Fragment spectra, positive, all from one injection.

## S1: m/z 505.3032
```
86.097[13] (C5H12N+)
120.081[20] (C8H10N+)
129.102[3]
136.076[11] (C8H10NO+)
183.149[6] (C10H19N2O+)
217.135[3]
229.155[100] (C11H21N2O3+)
249.159[9] (C14H21N2O2+)
279.170[6] (C15H23N2O3+)
390.182[3]
```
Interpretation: Tentatively CCC(C)C(NC(=O)C1CCCN1C(=O)C(NC(=O)C(N)Cc1ccc(O)cc1)C(C)CC)C(=O)O or a related isomer (C26H40N4O6, [M+H]+). Estimated probability 0.52. tR 154 s.
Structure candidates for C26H40N4O6 [M+H]+, most likely first: CCC(C)C(NC(=O)C1CCCN1C(=O)C(NC(=O)C(N)Cc1ccc(O)cc1)C(C)CC)C(=O)O: 0.13; not listed: 0.87

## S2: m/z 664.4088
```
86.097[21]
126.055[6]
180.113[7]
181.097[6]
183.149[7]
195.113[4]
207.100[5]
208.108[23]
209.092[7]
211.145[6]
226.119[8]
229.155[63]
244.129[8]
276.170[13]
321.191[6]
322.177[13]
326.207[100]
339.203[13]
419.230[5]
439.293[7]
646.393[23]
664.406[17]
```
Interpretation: Small ions: 126.055 C6H8NO2+, 86.097 C5H12N+. Often a marker: 86.097 (leucine or isoleucine immonium); isomers are possible. tR 154 s.

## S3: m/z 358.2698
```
86.097[100] (C5H12N+)
120.081[3]
199.181[50] (C11H23N2O+)
227.139[3]
227.176[22] (C12H23N2O2+)
245.186[10] (C12H25N2O3+)
```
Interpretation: Likely formula C18H35N3O4 ([M+H]+, ion C18H36N3O4+). Estimated probability 0.99. tR 155 s.
Structure candidates for C18H35N3O4 [M+H]+, most likely first: Leu-leu-leu, CC(C)CC(N)C(=O)NC(CC(C)C)C(=O)NC(CC(C)C)C(=O)O: 0.15; Ile-Ile-Ile, CCC(C)C(N)C(=O)NC(C(=O)NC(C(=O)O)C(C)CC)C(C)CC: 0.04; not listed: 0.81

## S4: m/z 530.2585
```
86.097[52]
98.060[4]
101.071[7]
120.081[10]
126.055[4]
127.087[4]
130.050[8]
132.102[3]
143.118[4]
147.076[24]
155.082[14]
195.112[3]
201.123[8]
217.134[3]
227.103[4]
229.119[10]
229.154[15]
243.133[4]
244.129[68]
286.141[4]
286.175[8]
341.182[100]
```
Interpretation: Small ions: 155.082 C7H11N2O2+, 147.076 C5H11N2O3+, 130.050 C5H8NO3+, 120.081 C8H10N+, 101.071 C4H9N2O+, 86.097 C5H12N+. Often a marker: 86.097 (leucine or isoleucine immonium); isomers are possible. tR 155 s.

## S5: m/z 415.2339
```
86.097[43] (C5H12N+)
98.060[3]
126.055[2]
159.091[2]
183.149[15] (C10H19N2O+)
188.071[16] (C11H10NO2+)
189.124[2]
199.181[21] (C11H23N2O+)
205.097[17] (C11H13N2O2+)
211.144[14] (C11H19N2O2+)
227.176[7] (C12H23N2O2+)
302.149[100] (C16H20N3O3+)
415.235[18] (precursor)
```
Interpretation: Tentatively CC(C)CC(N)C(=O)N1CCCC1C(=O)NC(Cc1c[nH]c2ccccc12)C(=O)O or a related isomer (C22H30N4O4, [M+H]+). Likely class: Carboxylic acids and derivatives. Estimated probability 0.52. tR 156 s.
Structure candidates for C22H30N4O4 [M+H]+, most likely first: CC(C)CC(N)C(=O)N1CCCC1C(=O)NC(Cc1c[nH]c2ccccc12)C(=O)O: 0.25; CCC(C)C(N)C(=O)N1CCCC1C(=O)NC(Cc1c[nH]c2ccccc12)C(=O)O: 0.18; not listed: 0.57

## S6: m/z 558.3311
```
86.097[13] (C5H12N+)
98.060[6] (C5H8NO+)
120.081[3]
126.055[7] (C6H8NO2+)
144.066[2]
157.134[3]
162.076[6] (C6H12NO4+)
166.087[3]
167.118[2]
171.149[6] (C9H19N2O+)
185.129[11] (C9H17N2O2+)
185.165[3]
195.113[4] (C10H15N2O2+)
197.129[2]
199.144[3]
261.144[4] (C11H21N2O5+)
263.139[73] (C14H19N2O3+)
298.212[7] (C15H28N3O3+)
360.192[100] (C19H26N3O4+)
459.263[3]
```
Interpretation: Tentatively CC(C)C(N)C(=O)NC(C(=O)N1CCCC1C(=O)N1CCCC1C(=O)NC(Cc1ccccc1)C(=O)O)C(C)C or a related isomer (C29H43N5O6, [M+H]+). Likely class: Polypeptides. Estimated probability 0.65. tR 157 s.
Structure candidates for C29H43N5O6 [M+H]+, most likely first: CC(C)C(N)C(=O)NC(C(=O)N1CCCC1C(=O)N1CCCC1C(=O)NC(Cc1ccccc1)C(=O)O)C(C)C: 0.65; not listed: 0.35

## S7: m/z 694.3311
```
84.081[2] (C5H10N+)
86.096[3] (C5H12N+)
87.055[10] (C3H7N2O+)
104.053[12] (C4H10NS+)
112.087[6] (C5H10N3+)
120.081[8] (C8H10N+)
159.059[6] (C6H11N2OS+)
159.092[2] (C10H11N2+)
160.043[7] (C6H10NO2S+)
229.155[2] (C11H21N2O3+)
237.097[2]
244.129[10]
254.124[3]
256.075[2]
378.122[6]
395.149[6]
413.161[3]
425.184[2]
430.188[11]
529.261[2] (C26H37N6O4S+)
547.268[3]
694.334[100] (precursor)
```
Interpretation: Likely formula C30H47N9O8S ([M+H]+, ion C30H48N9O8S+). Estimated probability 0.85. tR 157 s.
Structure candidates for C30H47N9O8S [M+H]+, most likely first: CSCCC(NC=O)C(=O)NC(CC(N)=O)C(=O)NC(CCCNC(=N)N)C(=O)NC(C(=O)NC(Cc1ccccc1)C(=O)O)C(C)C (in silico): 0.20; not listed: 0.80

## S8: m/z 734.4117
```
86.097[37] (C5H12N+)
126.055[5] (C6H8NO2+)
171.113[13] (C8H15N2O2+)
181.097[12] (C9H13N2O2+)
183.150[11] (C10H19N2O+)
195.112[12] (C10H15N2O2+)
199.107[24] (C9H15N2O3+)
201.123[7] (C9H17N2O3+)
219.134[6] (C9H19N2O4+)
268.167[18] (C13H22N3O3+)
278.149[14] (C14H20N3O3+)
296.160[30] (C14H22N3O4+)
314.171[10]
316.188[24]
391.235[5] (C20H31N4O4+)
395.228[19]
413.240[100]
419.230[5]
599.317[6]
617.333[10]
716.397[6] (C35H54N7O9+ loss of H2O)
734.408[5] (precursor)
```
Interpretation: Ion formula probably C35H56N7O10+. Estimated probability 0.55. tR 157 s.

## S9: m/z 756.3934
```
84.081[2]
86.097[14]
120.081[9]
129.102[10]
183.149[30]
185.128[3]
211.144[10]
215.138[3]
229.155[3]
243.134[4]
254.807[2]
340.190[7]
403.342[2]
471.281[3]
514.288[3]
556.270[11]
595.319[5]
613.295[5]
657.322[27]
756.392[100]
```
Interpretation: Small ions: 120.081 C8H10N+, 86.097 C5H12N+, 84.081 C5H10N+. Often a marker: 120.081 (phenylalanine immonium), 86.097 (leucine or isoleucine immonium); isomers are possible. tR 158 s.

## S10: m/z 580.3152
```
84.081[4] (C5H10N+)
86.097[12] (C5H12N+)
116.070[1]
120.081[3] (C8H10N+)
129.102[3] (C6H13N2O+)
136.076[3] (C8H10NO+)
138.052[4] (C5H9NNaO2+)
140.068[1]
146.118[4] (C7H16NO2+)
217.134[3] (C13H17N2O+)
229.154[1]
235.107[1]
239.136[4]
245.129[1]
263.139[1]
334.176[1]
336.190[14]
382.174[1]
432.263[1]
433.242[32] (C20H34N4NaO5+)
481.242[1]
580.313[100] (precursor)
```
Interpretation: Tentatively CC(C)C(N)C(=O)NC(C(=O)N1CCCC1C(=O)N1CCCC1C(=O)NC(Cc1ccccc1)C(=O)O)C(C)C or a related isomer (C29H43N5O6, [M+Na]+). Estimated probability 0.50. tR 158 s.
Structure candidates for C29H43N5O6 [M+Na]+, most likely first: CC(C)C(N)C(=O)NC(C(=O)N1CCCC1C(=O)N1CCCC1C(=O)NC(Cc1ccccc1)C(=O)O)C(C)C: 0.33; not listed: 0.67

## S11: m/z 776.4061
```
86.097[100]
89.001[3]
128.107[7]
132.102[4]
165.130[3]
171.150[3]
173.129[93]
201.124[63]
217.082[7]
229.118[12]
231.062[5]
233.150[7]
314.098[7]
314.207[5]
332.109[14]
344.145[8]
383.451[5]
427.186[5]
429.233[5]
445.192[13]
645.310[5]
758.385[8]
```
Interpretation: Small ions: 128.107 C7H14NO+, 86.097 C5H12N+. Often a marker: 86.097 (leucine or isoleucine immonium); isomers are possible. tR 159 s.

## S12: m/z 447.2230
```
84.045[10] (C4H6NO+)
86.097[100] (C5H12N+)
120.081[9] (C8H10N+)
130.065[31] (C9H8N+)
132.081[27] (C9H10N+)
132.102[57] (C6H14NO2+)
143.118[17] (C7H15N2O+)
153.066[9] (C7H9N2O2+)
157.061[44] (C6H9N2O3+)
159.092[34] (C10H11N2+)
164.074[24]
170.060[8] (C11H8NO+)
171.113[10] (C8H15N2O2+)
187.086[39] (C11H11N2O+)
225.103[8] (C14H13N2O+)
253.097[8] (C15H13N2O2+)
270.124[60] (C15H16N3O2+)
280.108[28] (C18H16O3+•)
288.135[32] (C15H18N3O3+)
298.118[38] (C16H16N3O3+)
301.154[7] (C17H21N2O3+)
447.221[35] (precursor)
```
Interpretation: Tentatively CCC(C)C(NC(=O)C(Cc1c[nH]c2ccccc12)NC(=O)C(N)CCC(=O)O)C(=O)O or a related isomer (C22H30N4O6, [M+H]+). Likely class: Polypeptides. Estimated probability 0.52. tR 159 s.

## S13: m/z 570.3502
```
86.097[65] (C5H12N+)
132.102[8] (C6H14NO2+)
169.133[17] (C9H17N2O+)
183.149[31] (C10H19N2O+)
185.092[8] (C8H13N2O3+)
185.165[16] (C10H21N2O+)
197.129[19] (C10H17N2O2+)
199.108[59] (C9H15N2O3+)
199.180[10] (C11H23N2O+)
211.144[23] (C11H19N2O2+)
215.139[12] (C10H19N2O3+)
227.103[80] (C10H15N2O4+)
229.155[65] (C11H21N2O3+)
243.134[31] (C11H19N2O4+)
245.113[9] (C10H17N2O5+)
340.188[11] (C16H26N3O5+)
342.203[8] (C16H28N3O5+)
344.182[15] (C15H26N3O6+)
358.198[100] (C16H28N3O6+)
360.196[8]
457.249[17]
570.358[14]
```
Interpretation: Ion formula probably C27H48N5O8+. Estimated probability 0.58. tR 159 s.

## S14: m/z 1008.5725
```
84.045[31] (C4H6NO+)
86.097[8] (C5H12N+)
101.071[45] (C4H9N2O+)
115.087[13] (C5H11N2O+)
169.134[12] (C9H17N2O+)
197.128[23] (C10H17N2O2+)
198.124[9] (C9H16N3O2+)
226.119[100] (C10H16N3O3+)
230.114[23]
243.137[21]
251.843[7]
325.187[12]
335.030[6]
339.202[58]
356.224[7]
438.271[12]
468.245[43]
567.316[19]
581.321[8]
588.391[7]
680.400[42]
779.467[44]
```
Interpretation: Tentatively CCC(C)C(NC(=O)C(CCC(=O)O)NC(=O)C(CC(C)C)NC(=O)C(CCC(N)=O)NC(=O)C1CCCN1C(=O)C(N)C(C)C)C(=O)NC(C(=O)N1CCCC1C(=O)NC(CC(N)=O)C(=O)O)C(C)C or a related isomer (C46H77N11O14, [M+H]+). Estimated probability 0.51. tR 160 s.
Structure candidates for C46H77N11O14 [M+H]+, most likely first: CCC(C)C(NC(=O)C(CCC(=O)O)NC(=O)C(CC(C)C)NC(=O)C(CCC(N)=O)NC(=O)C1CCCN1C(=O)C(N)C(C)C)C(=O)NC(C(=O)N1CCCC1C(=O)NC(CC(N)=O)C(=O)O)C(C)C: 0.24; not listed: 0.76

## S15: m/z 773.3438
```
86.096[6] (C5H12N+)
101.936[3]
110.071[3] (C5H8N3+)
172.003[3]
181.198[3]
354.178[6]
483.224[17]
511.217[7]
626.283[24]
643.510[4]
666.304[3] (C35H44N3O10+)
683.598[4]
773.346[100] (precursor)
```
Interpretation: Tentatively CC(C)C(NC(=O)C1CCCN1C(=O)C(N)Cc1ccc(O)cc1)C(=O)NC(CCC(=O)O)C(=O)N1CCCC1C(=O)NC(Cc1ccccc1)C(=O)O or a related isomer (C38H50N6O10, [M+Na]+). This ion alone may not settle the call. Estimated probability 0.64. tR 162 s.

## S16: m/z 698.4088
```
84.045[25] (C4H6NO+)
86.097[18] (C5H12N+)
101.071[65] (C4H9N2O+)
102.055[9] (C4H8NO2+)
115.087[25] (C5H11N2O+)
169.134[23] (C9H17N2O+)
197.129[40] (C10H17N2O2+)
198.124[17] (C9H16N3O2+)
214.155[12] (C10H20N3O2+)
226.119[94] (C10H16N3O3+)
243.134[20] (C11H19N2O4+)
263.138[19] (C14H19N2O3+)
307.176[14]
325.187[29]
339.203[29]
360.191[19] (C19H26N3O4+)
410.278[9] (C20H36N5O4+)
438.271[22]
468.247[17] (C21H34N5O7+)
567.315[24]
599.339[19] (C27H47N6O9+ loss of C5H9NO)
698.409[100] (precursor)
```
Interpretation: Likely formula C32H55N7O10 ([M+H]+, ion C32H56N7O10+). This scan alone may not settle the call. Estimated probability 0.89. tR 162 s.

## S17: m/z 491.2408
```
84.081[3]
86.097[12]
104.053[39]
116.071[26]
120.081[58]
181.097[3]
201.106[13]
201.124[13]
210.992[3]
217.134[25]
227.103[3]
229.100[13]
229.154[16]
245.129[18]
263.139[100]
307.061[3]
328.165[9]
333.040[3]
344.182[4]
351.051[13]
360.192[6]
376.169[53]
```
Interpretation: Small ions: 120.081 C8H10N+, 116.071 C5H10NO2+, 86.097 C5H12N+. Often a marker: 120.081 (phenylalanine immonium); isomers are possible. tR 164 s.

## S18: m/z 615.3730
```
84.044[11] (C4H6NO+)
84.081[17] (C5H10N+)
86.097[100] (C5H12N+)
101.071[6] (C4H9N2O+)
120.081[6] (C8H10N+)
129.066[18] (C5H9N2O2+)
129.102[24] (C6H13N2O+)
136.076[15] (C8H10NO+)
183.150[11] (C10H19N2O+)
196.144[33] (C10H18N3O+)
197.129[34] (C10H17N2O2+)
214.156[43] (C10H20N3O2+)
217.134[15] (C13H17N2O+)
224.140[18] (C11H18N3O2+)
242.150[26] (C11H20N3O3+)
243.134[47] (C11H19N2O4+)
245.130[6] (C14H17N2O2+)
337.222[11]
338.206[14]
355.235[14] (C17H31N4O4+)
484.275[10] (C22H38N5O7+)
597.360[12] (C28H49N6O8+ loss of H2O)
```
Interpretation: Ion formula probably C28H51N6O9+. Estimated probability 0.59. tR 164 s.

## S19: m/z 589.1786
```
86.097[22] (C5H12N+)
102.055[5] (C4H8NO2+)
110.071[4]
120.081[5] (C8H10N+)
129.102[5] (C6H13N2O+)
137.023[100] (C7H5O3+)
141.066[4]
159.077[81] (C6H11N2O3+)
166.050[32] (C8H8NO3+)
183.149[6] (C10H19N2O+)
185.092[71] (C8H13N2O3+)
194.045[52] (C9H8NO4+)
199.108[13] (C9H15N2O3+)
200.111[4]
217.134[4] (C13H17N2O+)
227.103[17] (C10H15N2O4+)
229.118[6] (C10H17N2O4+)
277.083[10] (C13H13N2O5+)
295.092[36] (C13H15N2O6+)
344.182[23]
345.185[16] (C24H25O2+)
378.131[17]
```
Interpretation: Likely formula C26H28N4O12 ([M+H]+, ion C26H29N4O12+). Estimated probability 0.76. tR 165 s.

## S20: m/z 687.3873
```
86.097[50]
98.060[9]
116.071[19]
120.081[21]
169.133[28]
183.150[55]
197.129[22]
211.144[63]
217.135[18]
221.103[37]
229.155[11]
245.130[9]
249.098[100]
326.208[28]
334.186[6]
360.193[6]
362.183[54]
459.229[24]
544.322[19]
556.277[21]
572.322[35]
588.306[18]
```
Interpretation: Small ions: 120.081 C8H10N+, 116.071 C5H10NO2+, 98.060 C5H8NO+, 86.097 C5H12N+. Often a marker: 120.081 (phenylalanine immonium), 86.097 (leucine or isoleucine immonium); isomers are possible. tR 165 s.

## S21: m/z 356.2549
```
84.081[2]
86.097[17] (C5H12N+)
98.096[11] (C6H12N+)
146.118[4]
154.159[41] (C10H20N+)
183.149[9] (C10H19N2O+)
197.165[13] (C11H21N2O+)
211.145[8] (C11H19N2O2+)
211.180[18] (C12H23N2O+)
239.176[15] (C13H23N2O2+)
243.170[100] (C12H23N2O3+)
356.255[26] (precursor)
```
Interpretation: Likely formula C18H33N3O4 ([M+H]+, ion C18H34N3O4+). Likely class: Carboxylic acids and derivatives. Estimated probability 0.80. tR 166 s.

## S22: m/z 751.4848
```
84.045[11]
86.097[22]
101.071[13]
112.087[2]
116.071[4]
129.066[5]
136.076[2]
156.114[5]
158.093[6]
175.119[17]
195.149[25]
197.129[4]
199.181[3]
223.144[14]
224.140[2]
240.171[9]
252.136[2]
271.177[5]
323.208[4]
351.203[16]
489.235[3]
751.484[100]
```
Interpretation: Candidate ion formulas, none certain: C39H67N4O10+ (score 0.08, explains 100%). Small ions: 136.076 C8H10NO+, 129.066 C5H9N2O2+, 116.071 C5H10NO2+, 101.071 C4H9N2O+, 86.097 C5H12N+, 84.045 C4H6NO+. Often a marker: 86.097 (leucine or isoleucine immonium), 84.045 (glutamate or glutamine fragment); isomers are possible. tR 167 s.

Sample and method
Organism or sample type: Bacillus subtilis
MS platform: Q-Exactive
Genotype: surfactin (srf) knockout
Dataset: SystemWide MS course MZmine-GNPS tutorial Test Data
Keywords: Metabolomics, MZmine, GNPS, test data
